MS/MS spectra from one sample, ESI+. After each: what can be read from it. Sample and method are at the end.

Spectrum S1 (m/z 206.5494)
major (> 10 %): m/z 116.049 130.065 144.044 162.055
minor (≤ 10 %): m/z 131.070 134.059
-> Not annotated. Retention 2.6 min.

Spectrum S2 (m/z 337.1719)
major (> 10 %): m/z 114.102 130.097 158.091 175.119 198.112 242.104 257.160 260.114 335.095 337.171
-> Ion C12H25N4O7+, likely [M+H]+ of C12H24N4O7; structure open. A better scan would help confirm this. Retention 0.2 min.
Peaks: m/z 114.102 C5H12N3+; m/z 130.097 C5H12N3O+; m/z 175.119 C6H15N4O2+; m/z 198.112 C10H16NO3+; m/z 257.160 C11H21N4O3+; m/z 260.114 C11H18NO6+; m/z 337.171 C12H25N4O7+ precursor
Possible structures for C12H24N4O7 [M+H]+ (probability): N2-Fructopyranosylarginine, N=C(N)NCCCC(NCC1(O)OCC(O)C(O)C1O)C(=O)O, p=0.14; NC(N)=NCCCC(NC(C=O)C(O)C(O)C(O)CO)C(=O)O (in silico), p=0.06; NC(N)=NCCCC(NC1C(O)OC(CO)C(O)C1O)C(=O)O, p=0.05; NC(N)=NCCCC(NCC(=O)C(O)C(O)C(O)CO)C(=O)O, p=0.05; other, p=0.70

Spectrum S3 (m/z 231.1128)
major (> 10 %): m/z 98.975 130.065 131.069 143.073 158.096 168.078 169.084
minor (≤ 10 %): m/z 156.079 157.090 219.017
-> [M+H]+ of C13H14N2O2, probably Tetrahydroharman-3-carboxylic acid, CC1NC(C(=O)O)Cc2c1[nH]c1ccccc21. Class: Harmala alkaloids. A better scan would help confirm this. Retention 2.6 min.
Peaks: m/z 130.065 C9H8N+ indolylmethyl (quinolinium); m/z 143.073 C10H9N+•; m/z 158.096 C11H12N+
Possible structures for C13H14N2O2 [M+H]+ (probability): Tetrahydroharman-3-carboxylic acid, CC1NC(C(=O)O)Cc2c1[nH]c1ccccc21, p=0.80; other, p=0.20

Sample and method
Source given for the study: food metagenome
MS platform: maXis
Preparation in this study: Ethanol extraction; C18 reversed-phase UPLC with Bruker maXis Impact QTOF mass spectrometry.
Material: food
Extract: ethanol
Method: C18 RP-UPLC, Bruker maXis Impact QTOF
Study: ONR - Human Diet - QTOF
Tags: food
Repository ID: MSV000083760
